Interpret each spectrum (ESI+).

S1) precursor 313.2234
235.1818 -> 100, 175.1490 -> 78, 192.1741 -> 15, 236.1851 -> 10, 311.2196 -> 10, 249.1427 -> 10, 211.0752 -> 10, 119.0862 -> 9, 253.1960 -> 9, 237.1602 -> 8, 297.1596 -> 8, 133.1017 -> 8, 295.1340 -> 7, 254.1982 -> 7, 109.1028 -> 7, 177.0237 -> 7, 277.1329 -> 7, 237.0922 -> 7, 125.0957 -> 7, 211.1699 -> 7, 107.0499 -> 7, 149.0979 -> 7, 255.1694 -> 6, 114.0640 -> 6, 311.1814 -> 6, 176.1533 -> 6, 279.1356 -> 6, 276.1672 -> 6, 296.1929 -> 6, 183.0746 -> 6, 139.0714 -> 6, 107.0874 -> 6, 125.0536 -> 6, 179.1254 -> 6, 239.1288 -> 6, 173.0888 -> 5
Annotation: Ranked ion formulas (unconfirmed): C15H29N4O3+ 0.81. Top candidate: [M+H]+ of C15H28N4O3. Under C15H29N4O3+: peaks explained: 255.1694 C13H23N2O3+, 237.1602 C13H21N2O2+, 235.1818 C14H23N2O+, 211.1699 C13H23O2+, 192.1741 C13H22N+, 175.1490 C13H19+, 133.1017 C10H13+, 125.0957 C8H13O+, 119.0862 C9H11+, 107.0499 C7H7O+. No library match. RT = 204 s

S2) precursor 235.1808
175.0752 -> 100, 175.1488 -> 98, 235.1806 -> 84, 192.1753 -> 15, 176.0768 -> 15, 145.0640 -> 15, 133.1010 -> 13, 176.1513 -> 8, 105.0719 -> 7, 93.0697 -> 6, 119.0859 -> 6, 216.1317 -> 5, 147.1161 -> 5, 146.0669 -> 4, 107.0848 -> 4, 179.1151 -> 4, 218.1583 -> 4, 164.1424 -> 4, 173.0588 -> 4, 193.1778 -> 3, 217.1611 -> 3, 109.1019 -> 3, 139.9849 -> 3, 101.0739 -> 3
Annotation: Tentative composition C14H23N2O+. RT = 207 s

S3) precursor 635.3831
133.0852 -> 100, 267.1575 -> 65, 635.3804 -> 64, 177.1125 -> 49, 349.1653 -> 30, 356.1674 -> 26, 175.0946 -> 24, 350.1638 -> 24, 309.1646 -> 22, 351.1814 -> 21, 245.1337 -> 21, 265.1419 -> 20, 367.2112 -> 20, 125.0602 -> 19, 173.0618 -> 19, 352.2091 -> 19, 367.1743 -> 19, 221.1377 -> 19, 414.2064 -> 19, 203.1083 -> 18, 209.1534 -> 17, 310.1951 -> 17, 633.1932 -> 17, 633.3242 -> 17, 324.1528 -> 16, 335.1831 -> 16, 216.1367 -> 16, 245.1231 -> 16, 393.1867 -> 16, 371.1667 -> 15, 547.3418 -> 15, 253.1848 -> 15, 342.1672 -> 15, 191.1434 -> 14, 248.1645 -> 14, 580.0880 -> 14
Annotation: Likely HO-PEG14-OH, OCCOCCOCCOCCOCCOCCOCCOCCOCCOCCOCCOCCOCCOCCO (C28H58O15, [M+H]+). RT = 203 s.
Fragment ions: 125.0602 = C7H9O2+; 133.0852 = C6H13O3+; 177.1125 = C8H17O4+; 191.1434 = C13H19O+; 209.1534 = C13H21O2+; 221.1377 = C10H21O5+; 245.1337 = C19H17+; 265.1419 = C15H21O4+; 267.1575 = C15H23O4+; 309.1646 = C24H21+; 342.1672 = C17H26O7+•; 349.1653 = C19H25O6+; 635.3804 = precursor
Candidates for C28H58O15 [M+H]+, with the chance of each: HO-PEG14-OH, OCCOCCOCCOCCOCCOCCOCCOCCOCCOCCOCCOCCOCCOCCO 0.85; none of these 0.15

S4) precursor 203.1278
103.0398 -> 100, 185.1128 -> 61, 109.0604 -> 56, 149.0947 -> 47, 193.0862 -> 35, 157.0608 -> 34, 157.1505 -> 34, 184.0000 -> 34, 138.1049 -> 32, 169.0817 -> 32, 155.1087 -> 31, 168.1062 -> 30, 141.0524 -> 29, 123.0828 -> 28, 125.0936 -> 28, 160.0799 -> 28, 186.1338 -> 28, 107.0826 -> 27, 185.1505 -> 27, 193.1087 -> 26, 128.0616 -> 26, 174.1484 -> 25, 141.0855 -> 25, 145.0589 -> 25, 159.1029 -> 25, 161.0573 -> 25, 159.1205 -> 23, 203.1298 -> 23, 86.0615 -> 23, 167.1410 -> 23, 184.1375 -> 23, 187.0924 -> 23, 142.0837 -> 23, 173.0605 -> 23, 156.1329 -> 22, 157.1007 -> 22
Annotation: Tentative composition C10H19O4+. Much of the strong signal is not assigned to this ion. RT = 196 s

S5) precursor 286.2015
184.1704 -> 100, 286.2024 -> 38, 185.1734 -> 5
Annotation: Composition C15H28NO4+; not identified further. Likely class: Fatty Acyls. A better scan would help confirm this. RT = 208 s.
Fragment ions: 184.1704 = C11H22NO+; 286.2024 = precursor

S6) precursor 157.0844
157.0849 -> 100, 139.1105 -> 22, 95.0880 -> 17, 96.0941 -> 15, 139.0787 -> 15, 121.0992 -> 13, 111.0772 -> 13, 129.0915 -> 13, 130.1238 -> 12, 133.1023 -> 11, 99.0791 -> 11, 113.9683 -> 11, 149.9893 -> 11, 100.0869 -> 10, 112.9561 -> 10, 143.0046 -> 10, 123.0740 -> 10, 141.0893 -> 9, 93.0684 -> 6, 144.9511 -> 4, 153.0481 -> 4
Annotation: Neutral losses: CH2O2 + H2O to 93.0684. No confident formula. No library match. RT = 192 s

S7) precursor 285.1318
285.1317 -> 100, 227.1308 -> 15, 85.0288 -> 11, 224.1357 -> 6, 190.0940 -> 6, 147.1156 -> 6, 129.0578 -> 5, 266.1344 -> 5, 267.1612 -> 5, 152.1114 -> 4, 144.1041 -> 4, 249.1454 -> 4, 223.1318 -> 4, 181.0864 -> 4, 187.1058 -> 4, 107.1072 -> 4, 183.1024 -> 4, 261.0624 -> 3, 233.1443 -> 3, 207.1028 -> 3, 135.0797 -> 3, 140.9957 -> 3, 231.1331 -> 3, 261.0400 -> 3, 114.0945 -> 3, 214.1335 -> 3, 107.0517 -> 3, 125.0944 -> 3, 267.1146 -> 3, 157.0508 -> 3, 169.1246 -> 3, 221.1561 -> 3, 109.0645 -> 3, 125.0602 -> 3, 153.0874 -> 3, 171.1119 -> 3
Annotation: Tentative composition C12H22NaO6+. Another ion of the same compound would help confirm this. RT = 202 s

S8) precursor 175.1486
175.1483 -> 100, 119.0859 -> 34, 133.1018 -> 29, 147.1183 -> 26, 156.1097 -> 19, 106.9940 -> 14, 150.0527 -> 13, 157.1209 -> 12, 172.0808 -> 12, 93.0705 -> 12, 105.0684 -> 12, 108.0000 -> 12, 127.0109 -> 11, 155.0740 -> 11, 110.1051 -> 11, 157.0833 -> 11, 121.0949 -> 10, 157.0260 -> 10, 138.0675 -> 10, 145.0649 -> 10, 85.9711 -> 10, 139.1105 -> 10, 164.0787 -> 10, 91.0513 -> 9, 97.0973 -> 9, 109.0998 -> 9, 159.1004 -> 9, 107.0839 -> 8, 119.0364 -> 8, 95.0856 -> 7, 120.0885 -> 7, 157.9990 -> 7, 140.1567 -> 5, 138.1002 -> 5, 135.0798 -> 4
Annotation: Composition C13H19+; not identified further. RT = 214 s

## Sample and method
Listed for the study as a whole: Homo sapiens, environmental samples
MS platform: maXis
Preparation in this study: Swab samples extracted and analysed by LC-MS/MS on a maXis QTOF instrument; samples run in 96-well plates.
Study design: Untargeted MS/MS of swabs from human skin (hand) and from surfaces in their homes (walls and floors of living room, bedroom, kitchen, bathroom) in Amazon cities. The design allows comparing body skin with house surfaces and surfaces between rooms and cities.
Material: house floor surface
Project: Amazon skin and environmental samples
Keywords: Amazon, skin, environment
